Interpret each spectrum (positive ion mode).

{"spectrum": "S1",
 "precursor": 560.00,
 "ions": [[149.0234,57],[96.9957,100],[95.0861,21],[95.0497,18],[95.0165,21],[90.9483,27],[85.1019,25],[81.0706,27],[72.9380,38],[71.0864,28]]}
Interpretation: Unknown. Observed at 40.1 min.

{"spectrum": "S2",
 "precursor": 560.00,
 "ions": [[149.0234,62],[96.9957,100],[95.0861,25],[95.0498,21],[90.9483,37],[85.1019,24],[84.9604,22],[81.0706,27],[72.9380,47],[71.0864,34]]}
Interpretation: No annotation. Observed at 40.1 min.

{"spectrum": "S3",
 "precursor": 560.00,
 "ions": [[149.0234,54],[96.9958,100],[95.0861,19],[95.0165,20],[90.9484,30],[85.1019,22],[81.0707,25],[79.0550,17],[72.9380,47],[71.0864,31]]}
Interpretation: Unknown. Observed at 40.1 min.

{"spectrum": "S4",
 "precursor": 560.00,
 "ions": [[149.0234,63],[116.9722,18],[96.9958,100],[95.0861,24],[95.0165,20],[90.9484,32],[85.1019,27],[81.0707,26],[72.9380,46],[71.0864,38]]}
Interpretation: Unassigned. Observed at 40.1 min.

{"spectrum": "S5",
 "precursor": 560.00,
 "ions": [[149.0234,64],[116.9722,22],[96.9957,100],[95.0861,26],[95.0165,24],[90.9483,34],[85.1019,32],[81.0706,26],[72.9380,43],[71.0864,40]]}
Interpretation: No annotation. Observed at 40.1 min.

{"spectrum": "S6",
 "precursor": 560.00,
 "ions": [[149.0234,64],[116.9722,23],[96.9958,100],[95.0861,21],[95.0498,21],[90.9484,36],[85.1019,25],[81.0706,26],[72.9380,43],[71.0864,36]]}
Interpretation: Unknown. Observed at 40.2 min.

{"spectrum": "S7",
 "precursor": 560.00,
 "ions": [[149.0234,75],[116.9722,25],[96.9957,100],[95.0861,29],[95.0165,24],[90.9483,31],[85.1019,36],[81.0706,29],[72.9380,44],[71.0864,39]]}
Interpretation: No confident match or formula. Observed at 40.2 min.

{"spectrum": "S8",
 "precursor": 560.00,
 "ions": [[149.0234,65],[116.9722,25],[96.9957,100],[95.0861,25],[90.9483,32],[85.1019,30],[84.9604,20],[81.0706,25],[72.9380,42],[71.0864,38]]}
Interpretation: Unassigned. Observed at 40.2 min.

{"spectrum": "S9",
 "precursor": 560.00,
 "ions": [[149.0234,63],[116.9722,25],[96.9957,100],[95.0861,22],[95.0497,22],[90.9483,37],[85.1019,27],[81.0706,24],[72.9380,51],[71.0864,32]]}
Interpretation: Unknown. Observed at 40.2 min.

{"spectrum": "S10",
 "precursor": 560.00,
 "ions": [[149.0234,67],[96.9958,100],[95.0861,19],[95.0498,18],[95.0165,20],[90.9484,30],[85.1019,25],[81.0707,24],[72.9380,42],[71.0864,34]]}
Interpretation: No annotation. Observed at 40.2 min.

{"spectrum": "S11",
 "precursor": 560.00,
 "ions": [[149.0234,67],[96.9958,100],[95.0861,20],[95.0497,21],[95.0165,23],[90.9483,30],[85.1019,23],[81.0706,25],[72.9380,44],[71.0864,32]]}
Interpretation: Unassigned. Observed at 40.3 min.

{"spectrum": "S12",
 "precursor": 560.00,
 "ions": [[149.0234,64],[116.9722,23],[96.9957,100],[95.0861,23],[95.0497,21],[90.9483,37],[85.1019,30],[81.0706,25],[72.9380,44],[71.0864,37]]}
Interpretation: Unknown. Observed at 40.3 min.

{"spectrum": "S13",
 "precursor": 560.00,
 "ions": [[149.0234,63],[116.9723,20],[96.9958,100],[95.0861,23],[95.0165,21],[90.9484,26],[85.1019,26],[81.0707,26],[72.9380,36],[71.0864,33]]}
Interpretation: Not annotated. Observed at 40.3 min.

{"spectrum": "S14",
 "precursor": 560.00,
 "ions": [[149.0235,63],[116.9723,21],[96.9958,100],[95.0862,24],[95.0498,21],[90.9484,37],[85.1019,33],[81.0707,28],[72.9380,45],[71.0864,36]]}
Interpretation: Unassigned. Observed at 40.3 min.

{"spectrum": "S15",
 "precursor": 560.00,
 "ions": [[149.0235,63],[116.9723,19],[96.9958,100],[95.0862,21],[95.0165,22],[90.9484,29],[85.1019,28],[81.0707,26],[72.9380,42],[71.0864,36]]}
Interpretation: Unassigned. Observed at 40.3 min.

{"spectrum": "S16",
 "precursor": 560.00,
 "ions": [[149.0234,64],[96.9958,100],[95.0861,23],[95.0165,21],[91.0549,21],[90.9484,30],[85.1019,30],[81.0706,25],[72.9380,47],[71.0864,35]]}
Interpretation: Unassigned. Observed at 40.4 min.

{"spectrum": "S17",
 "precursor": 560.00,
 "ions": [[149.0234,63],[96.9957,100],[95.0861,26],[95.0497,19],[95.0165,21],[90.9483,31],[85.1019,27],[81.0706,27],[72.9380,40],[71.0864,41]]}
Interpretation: Not annotated. Observed at 40.4 min.

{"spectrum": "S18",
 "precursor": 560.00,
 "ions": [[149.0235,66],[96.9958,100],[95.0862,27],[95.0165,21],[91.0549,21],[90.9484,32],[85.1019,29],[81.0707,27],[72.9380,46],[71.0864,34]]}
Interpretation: No confident match or formula. Observed at 40.4 min.

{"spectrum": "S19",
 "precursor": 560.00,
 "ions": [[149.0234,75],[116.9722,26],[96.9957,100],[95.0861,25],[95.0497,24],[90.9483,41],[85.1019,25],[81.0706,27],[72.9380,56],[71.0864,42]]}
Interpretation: Unknown. Observed at 40.4 min.

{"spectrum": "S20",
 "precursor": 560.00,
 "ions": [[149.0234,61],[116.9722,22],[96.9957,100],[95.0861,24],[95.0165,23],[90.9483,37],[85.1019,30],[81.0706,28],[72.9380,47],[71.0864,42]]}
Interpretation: No annotation. Observed at 40.5 min.

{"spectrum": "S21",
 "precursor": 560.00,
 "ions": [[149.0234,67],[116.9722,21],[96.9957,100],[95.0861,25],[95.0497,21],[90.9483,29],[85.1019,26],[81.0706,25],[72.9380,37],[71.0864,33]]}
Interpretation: No annotation. Observed at 40.5 min.

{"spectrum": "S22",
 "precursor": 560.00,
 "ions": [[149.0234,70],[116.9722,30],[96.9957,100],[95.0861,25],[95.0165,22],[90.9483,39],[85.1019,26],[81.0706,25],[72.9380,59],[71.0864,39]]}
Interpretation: No annotation. Observed at 40.5 min.

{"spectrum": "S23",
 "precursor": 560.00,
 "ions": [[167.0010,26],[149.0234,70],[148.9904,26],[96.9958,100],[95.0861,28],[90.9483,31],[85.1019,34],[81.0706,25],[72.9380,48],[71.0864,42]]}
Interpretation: No annotation. Observed at 40.5 min.

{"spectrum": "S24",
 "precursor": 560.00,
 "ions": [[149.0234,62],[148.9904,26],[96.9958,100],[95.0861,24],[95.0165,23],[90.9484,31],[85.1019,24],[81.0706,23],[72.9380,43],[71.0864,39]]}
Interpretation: Unassigned. Observed at 40.5 min.

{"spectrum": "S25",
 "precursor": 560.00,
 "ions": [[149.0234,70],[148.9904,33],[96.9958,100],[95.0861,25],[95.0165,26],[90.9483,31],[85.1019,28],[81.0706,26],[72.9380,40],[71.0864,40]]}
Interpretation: Not annotated. Observed at 40.6 min.

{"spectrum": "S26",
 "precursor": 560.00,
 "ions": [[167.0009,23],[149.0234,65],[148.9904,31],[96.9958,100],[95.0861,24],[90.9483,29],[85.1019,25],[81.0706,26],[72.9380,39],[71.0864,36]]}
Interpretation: No confident match or formula. Observed at 40.6 min.

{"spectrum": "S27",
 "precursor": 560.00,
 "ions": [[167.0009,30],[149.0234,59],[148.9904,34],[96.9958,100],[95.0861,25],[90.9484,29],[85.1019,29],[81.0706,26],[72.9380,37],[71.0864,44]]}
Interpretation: No confident match or formula. Observed at 40.6 min.

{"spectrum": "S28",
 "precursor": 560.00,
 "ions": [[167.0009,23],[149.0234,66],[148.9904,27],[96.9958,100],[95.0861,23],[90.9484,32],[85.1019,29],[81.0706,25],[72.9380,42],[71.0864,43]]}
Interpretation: No confident match or formula. Observed at 40.6 min.

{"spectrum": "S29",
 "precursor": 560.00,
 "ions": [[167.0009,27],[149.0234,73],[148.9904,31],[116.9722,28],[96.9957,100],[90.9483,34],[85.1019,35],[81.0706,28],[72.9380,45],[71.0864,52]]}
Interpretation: Unknown. Observed at 40.6 min.

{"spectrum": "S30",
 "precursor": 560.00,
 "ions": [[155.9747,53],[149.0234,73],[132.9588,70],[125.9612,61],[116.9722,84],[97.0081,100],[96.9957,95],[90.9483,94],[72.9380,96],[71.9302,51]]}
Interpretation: Likely inorganic or metal-containing ion. (p = 0.65). Observed at 40.7 min.

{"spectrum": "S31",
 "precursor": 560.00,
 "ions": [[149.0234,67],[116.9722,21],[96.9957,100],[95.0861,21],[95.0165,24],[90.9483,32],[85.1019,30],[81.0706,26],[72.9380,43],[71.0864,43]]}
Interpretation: No annotation. Observed at 40.7 min.

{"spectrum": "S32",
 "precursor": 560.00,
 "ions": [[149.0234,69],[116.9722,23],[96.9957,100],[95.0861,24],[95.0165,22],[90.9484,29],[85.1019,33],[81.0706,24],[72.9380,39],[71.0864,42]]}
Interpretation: No annotation. Observed at 40.7 min.

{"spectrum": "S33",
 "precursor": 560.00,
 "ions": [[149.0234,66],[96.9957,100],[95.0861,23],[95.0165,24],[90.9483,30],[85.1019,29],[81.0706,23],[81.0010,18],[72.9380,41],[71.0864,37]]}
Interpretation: Unassigned. Observed at 40.7 min.

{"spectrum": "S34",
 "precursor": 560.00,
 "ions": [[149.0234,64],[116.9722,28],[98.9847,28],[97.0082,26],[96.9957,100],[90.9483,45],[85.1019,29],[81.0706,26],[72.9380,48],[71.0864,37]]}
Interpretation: Unknown. Observed at 40.7 min.

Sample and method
MS platform: Q Exactive
Run type: blank
Dataset: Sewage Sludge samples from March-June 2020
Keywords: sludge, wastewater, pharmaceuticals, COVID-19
